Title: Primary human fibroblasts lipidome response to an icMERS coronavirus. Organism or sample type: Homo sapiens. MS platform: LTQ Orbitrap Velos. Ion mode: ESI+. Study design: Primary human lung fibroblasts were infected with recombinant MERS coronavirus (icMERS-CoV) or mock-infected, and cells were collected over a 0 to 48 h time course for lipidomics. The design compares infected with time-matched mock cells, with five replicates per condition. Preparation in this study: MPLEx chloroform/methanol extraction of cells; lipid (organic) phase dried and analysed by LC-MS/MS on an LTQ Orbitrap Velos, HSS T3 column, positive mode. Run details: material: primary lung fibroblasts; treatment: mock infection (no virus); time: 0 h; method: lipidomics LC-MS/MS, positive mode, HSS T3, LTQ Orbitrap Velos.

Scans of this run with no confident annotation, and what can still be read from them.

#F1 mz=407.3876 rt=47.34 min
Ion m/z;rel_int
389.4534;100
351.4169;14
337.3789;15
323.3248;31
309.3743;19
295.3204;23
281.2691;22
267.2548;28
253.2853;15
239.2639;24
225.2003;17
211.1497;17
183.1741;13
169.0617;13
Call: Composition C27H51O2+; not identified further. A better scan would help confirm this. Much of the strong signal is not assigned to this ion.

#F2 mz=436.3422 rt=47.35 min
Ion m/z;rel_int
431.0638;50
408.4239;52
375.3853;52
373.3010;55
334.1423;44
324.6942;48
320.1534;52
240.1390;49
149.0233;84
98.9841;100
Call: Tentative composition C26H46NO4+. A better scan would help confirm this.

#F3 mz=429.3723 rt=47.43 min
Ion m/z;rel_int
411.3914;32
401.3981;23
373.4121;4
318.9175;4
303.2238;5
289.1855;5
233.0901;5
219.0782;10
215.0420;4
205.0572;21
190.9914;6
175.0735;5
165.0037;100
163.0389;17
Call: Composition C29H49O2+; not identified further. A better scan would help confirm this. Much of the strong signal is not assigned to this ion.

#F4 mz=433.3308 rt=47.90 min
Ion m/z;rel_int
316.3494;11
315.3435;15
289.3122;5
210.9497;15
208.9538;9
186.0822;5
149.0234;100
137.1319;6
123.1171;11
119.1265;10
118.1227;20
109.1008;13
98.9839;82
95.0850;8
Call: Tentative composition C27H45O4+.

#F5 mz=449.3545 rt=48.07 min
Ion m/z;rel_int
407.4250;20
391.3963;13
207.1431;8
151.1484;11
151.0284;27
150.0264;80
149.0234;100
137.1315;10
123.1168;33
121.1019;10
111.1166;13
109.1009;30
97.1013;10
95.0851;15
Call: Small ions: 151.1484 C11H19+, 123.1168 C9H15+, 111.1166 C8H15+, 109.1009 C8H13+, 97.1013 C7H13+, 95.0851 C7H11+.

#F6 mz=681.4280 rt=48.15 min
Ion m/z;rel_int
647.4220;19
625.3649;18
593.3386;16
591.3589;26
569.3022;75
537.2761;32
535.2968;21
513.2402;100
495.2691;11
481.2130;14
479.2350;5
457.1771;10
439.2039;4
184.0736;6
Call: Ranked ion formulas (unconfirmed): C41H62O6P+ 0.37; C31H61N4O12+ 0.12. Neutral losses: C4H8 to 625.3649.

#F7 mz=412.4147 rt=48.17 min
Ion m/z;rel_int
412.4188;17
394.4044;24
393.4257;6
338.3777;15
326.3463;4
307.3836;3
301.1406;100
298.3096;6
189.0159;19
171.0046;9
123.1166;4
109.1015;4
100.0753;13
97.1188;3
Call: Neutral losses: H2O to 394.4044. Small ions: 100.0753 C5H10NO+.

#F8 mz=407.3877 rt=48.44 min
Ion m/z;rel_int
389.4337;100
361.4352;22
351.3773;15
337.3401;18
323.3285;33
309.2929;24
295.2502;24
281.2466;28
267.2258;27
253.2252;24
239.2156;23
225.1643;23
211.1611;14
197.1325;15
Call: Composition C27H51O2+; not identified further. A better scan would help confirm this. Much of the strong signal is not assigned to this ion.

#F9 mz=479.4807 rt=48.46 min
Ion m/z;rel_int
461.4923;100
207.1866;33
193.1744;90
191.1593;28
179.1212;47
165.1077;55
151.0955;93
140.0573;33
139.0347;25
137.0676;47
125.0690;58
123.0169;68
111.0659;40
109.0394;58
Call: Small ions: 111.0659 C4H7N4+, 109.0394 C5H5N2O+.

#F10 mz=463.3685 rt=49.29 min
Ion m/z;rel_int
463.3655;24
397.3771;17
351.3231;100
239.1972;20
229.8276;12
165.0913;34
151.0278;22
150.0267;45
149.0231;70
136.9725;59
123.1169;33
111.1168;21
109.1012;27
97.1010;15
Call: Small ions: 165.0913 C10H13O2+, 123.1169 C9H15+, 111.1168 C8H15+, 109.1012 C8H13+, 97.1010 C7H13+.

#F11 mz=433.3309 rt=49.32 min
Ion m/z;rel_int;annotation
316.3474;10;
315.3453;10;
210.9492;13;
208.9537;9;
149.0233;100;C8H5O3+
137.1325;7;C10H17+
135.1155;6;
123.1167;12;C9H15+
118.1222;15;
111.1155;6;
109.1010;11;C8H13+
98.9838;97;
97.1010;7;C7H13+
95.0850;12;C7H11+
Call: Tentative composition C27H45O4+.
Possible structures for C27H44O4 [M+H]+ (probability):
0.16 2-O-decyl 1-O-nonyl benzene-1,2-dicarboxylate, CCCCCCCCCCOC(=O)c1ccccc1C(=O)OCCCCCCCCC
0.84 none of these

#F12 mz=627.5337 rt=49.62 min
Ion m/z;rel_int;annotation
627.5352;34;C41H71O4+ precursor
341.3050;8;C21H41O3+
339.2891;50;C21H39O3+
314.3418;100;
265.2523;7;C18H33O+
205.1948;7;C15H25+
149.1323;9;C11H17+
135.1168;17;C10H15+
121.1010;18;C9H13+
109.1009;14;C8H13+
107.0854;11;C8H11+
97.1009;8;C7H13+
95.0852;23;C7H11+
93.0696;15;C7H9+
Call: Tentative composition C41H71O4+.

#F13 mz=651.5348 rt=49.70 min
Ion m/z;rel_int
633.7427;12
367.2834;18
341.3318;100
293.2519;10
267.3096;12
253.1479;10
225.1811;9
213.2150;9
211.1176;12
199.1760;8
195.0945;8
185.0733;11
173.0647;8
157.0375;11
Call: Composition C43H71O4+; not identified further. A better scan would help confirm this. Much of the strong signal is not assigned to this ion.

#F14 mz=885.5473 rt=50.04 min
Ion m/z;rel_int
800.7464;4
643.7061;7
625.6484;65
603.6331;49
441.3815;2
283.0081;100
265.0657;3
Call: Composition C45H83NaO13P+; not identified further. A better scan would help confirm this.

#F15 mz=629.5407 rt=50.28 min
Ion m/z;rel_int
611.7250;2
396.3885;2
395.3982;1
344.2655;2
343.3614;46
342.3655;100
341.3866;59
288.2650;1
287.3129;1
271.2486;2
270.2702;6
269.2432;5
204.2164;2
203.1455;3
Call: Tentative composition C41H71O4+. The selected precursor is its M+2 isotope peak.

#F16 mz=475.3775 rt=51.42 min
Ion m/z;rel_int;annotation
376.2615;4;
363.1743;6;
345.8550;2;
167.0351;3;
163.1474;2;
149.0233;100;C8H5O3+
137.1317;3;
123.1168;5;C9H15+
121.1016;3;
117.8967;2;
109.1008;4;
102.1277;3;
100.1118;2;
95.0851;3;
Call: Ion C30H51O4+, likely [M+H]+ of C30H50O4; structure open. Likely class: Benzene and substituted derivatives.
Possible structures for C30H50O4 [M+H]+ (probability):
0.30 Diundecyl phthalate, CCCCCCCCCCCOC(=O)c1ccccc1C(=O)OCCCCCCCCCCC
0.11 bis(9-methyldecyl) benzene-1,2-dicarboxylate, CC(C)CCCCCCCCOC(=O)c1ccccc1C(=O)OCCCCCCCCC(C)C
0.08 2-docosoxycarbonylbenzoic acid, CCCCCCCCCCCCCCCCCCCCCCOC(=O)c1ccccc1C(=O)O
0.05 1-O-decyl 2-O-dodecyl benzene-1,2-dicarboxylate, CCCCCCCCCCCCOC(=O)c1ccccc1C(=O)OCCCCCCCCCC
0.04 diundecan-2-yl benzene-1,2-dicarboxylate, CCCCCCCCCC(C)OC(=O)c1ccccc1C(=O)OC(C)CCCCCCCCC
0.42 none of these

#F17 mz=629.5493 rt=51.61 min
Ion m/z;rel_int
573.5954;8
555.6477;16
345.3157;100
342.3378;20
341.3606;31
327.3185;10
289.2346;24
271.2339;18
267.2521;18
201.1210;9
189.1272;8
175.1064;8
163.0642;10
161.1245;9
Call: Tentative composition C41H73O4+.

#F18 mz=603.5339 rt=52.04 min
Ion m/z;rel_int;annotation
603.5310;13;C39H71O4+ precursor
265.2521;11;C18H33O+
149.1323;18;C11H17+
137.1324;9;C10H17+
135.1168;34;C10H15+
123.1168;26;C9H15+
121.1011;45;C9H13+
111.1167;15;C8H15+
109.1010;60;C8H13+
107.0853;15;C8H11+
97.1009;32;C7H13+
95.0852;100;C7H11+
93.0696;28;C7H9+
91.0540;9;C7H7+
Call: Ion C39H71O4+, likely [M+H-H2O]+ of C39H72O5; structure open.

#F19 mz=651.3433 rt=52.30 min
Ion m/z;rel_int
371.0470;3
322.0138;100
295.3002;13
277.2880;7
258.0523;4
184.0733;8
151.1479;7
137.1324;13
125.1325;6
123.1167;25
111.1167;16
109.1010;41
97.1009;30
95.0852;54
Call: Small ions: 151.1479 C11H19+, 137.1324 C10H17+, 125.1325 C9H17+, 123.1167 C9H15+, 111.1167 C8H15+, 109.1010 C8H13+, 97.1009 C7H13+, 95.0852 C7H11+.

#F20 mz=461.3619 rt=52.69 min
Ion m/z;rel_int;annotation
450.5293;2;
443.4323;3;
263.2722;2;
244.0402;2;
191.1778;2;
167.0320;3;
163.1102;4;
149.0614;3;
149.0233;100;C8H5O3+
147.9444;3;
130.9347;2;
123.1167;8;C9H15+
109.1011;6;C8H13+
97.1011;4;
Call: Tentatively 1-O-decyl 2-O-(9-methyldecyl) benzene-1,2-dicarboxylate, CCCCCCCCCCOC(=O)c1ccccc1C(=O)OCCCCCCCCC(C)C or a related isomer (C29H48O4, [M+H]+). Likely class: Benzene and substituted derivatives.
Possible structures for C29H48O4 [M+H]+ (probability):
0.25 1-O-decyl 2-O-undecyl benzene-1,2-dicarboxylate, CCCCCCCCCCCOC(=O)c1ccccc1C(=O)OCCCCCCCCCC
0.04 CCCCCCCCCCCCCCOC(=O)c1ccccc1C(=O)OC(C(C)C)C(C)C
0.03 2-O-heptan-2-yl 1-O-tetradecyl benzene-1,2-dicarboxylate, CCCCCCCCCCCCCCOC(=O)c1ccccc1C(=O)OC(C)CCCCC
0.03 1-O-decyl 2-O-(9-methyldecyl) benzene-1,2-dicarboxylate, CCCCCCCCCCOC(=O)c1ccccc1C(=O)OCCCCCCCCC(C)C
0.65 none of these

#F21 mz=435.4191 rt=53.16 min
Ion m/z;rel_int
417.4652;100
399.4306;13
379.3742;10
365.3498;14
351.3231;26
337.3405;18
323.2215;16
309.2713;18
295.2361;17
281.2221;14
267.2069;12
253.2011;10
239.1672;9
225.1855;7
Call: Composition C29H55O2+; not identified further. A better scan would help confirm this. Much of the strong signal is not assigned to this ion.

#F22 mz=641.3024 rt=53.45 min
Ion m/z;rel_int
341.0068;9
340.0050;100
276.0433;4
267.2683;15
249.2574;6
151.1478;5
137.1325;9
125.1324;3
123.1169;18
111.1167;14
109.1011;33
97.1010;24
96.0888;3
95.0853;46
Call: Small ions: 137.1325 C10H17+, 123.1169 C9H15+, 111.1167 C8H15+, 109.1011 C8H13+, 97.1010 C7H13+, 95.0853 C7H11+.

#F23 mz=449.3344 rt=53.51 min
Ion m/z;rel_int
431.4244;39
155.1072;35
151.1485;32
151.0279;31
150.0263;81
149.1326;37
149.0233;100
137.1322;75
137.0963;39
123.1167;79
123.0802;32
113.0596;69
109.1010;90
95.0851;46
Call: Small ions: 151.1485 C11H19+, 149.1326 C11H17+, 137.1322 C10H17+, 137.0963 C9H13O+, 123.1167 C9H15+, 123.0802 C8H11O+, 113.0596 C6H9O2+, 109.1010 C8H13+, 95.0851 C7H11+.

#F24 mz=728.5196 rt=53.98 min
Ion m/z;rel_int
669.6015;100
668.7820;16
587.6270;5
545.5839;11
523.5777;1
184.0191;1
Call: Composition C38H76NNaO8P+; not identified further. A better scan would help confirm this. Much of the strong signal is not assigned to this ion.

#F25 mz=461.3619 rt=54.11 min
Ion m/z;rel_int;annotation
411.4025;7;
205.7569;3;
190.8505;3;
184.9783;3;
178.9014;3;
178.1762;3;
163.1479;4;
149.0233;100;C8H5O3+
132.0723;3;
123.1168;6;C9H15+
109.1006;6;C8H13+
97.1008;3;
95.0851;7;C7H11+
Call: Ion C29H49O4+, likely [M+H]+ of C29H48O4; structure open.
Possible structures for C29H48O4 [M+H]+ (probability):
0.19 1-O-decyl 2-O-undecyl benzene-1,2-dicarboxylate, CCCCCCCCCCCOC(=O)c1ccccc1C(=O)OCCCCCCCCCC
0.07 2-henicosoxycarbonylbenzoic acid, CCCCCCCCCCCCCCCCCCCCCOC(=O)c1ccccc1C(=O)O
0.03 1-O-decyl 2-O-(9-methyldecyl) benzene-1,2-dicarboxylate, CCCCCCCCCCOC(=O)c1ccccc1C(=O)OCCCCCCCCC(C)C
0.71 none of these

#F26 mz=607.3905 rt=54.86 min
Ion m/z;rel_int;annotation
552.0043;3;
551.3260;100;C34H48O4P+
495.3042;13;
Call: Ion C38H56O4P+, likely [M+H]+ of C38H55O4P; structure open. A better scan would help confirm this.
Possible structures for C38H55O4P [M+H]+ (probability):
0.13 CC(C)(C)c1ccc(OP(=O)(Oc2ccc(C(C)(C)C)cc2C(C)(C)C)Oc2ccc(C(C)(C)C)cc2C(C)(C)C)cc1 (in silico)
0.03 (2-tert-butylphenyl) bis(2,4-ditert-butylphenyl) phosphate, CC(C)(C)c1ccc(OP(=O)(Oc2ccccc2C(C)(C)C)Oc2ccc(C(C)(C)C)cc2C(C)(C)C)c(C(C)(C)C)c1
0.84 none of these

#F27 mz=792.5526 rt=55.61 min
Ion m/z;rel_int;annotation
651.5342;38;C43H71O4+
607.5573;14;
606.5529;2;
339.2885;2;
265.2526;4;
262.2530;4;
184.0734;100;C5H15NO4P+
135.1170;2;
131.0856;2;
124.9998;3;
121.1010;2;
119.0854;2;
109.1010;3;
95.0852;4;C7H11+
Call: Tentative composition C45H79NO8P+.

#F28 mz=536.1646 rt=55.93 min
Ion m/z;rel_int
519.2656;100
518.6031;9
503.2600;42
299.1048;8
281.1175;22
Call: Reads as siloxane background ion. A better scan would help confirm this.

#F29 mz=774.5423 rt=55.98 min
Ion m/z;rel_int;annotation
756.6055;12;
633.5684;5;
508.3900;2;
390.2876;100;
385.3101;32;C26H41O2+
292.2932;2;
Call: Composition C45H77NO7P+; not identified further. A better scan would help confirm this.
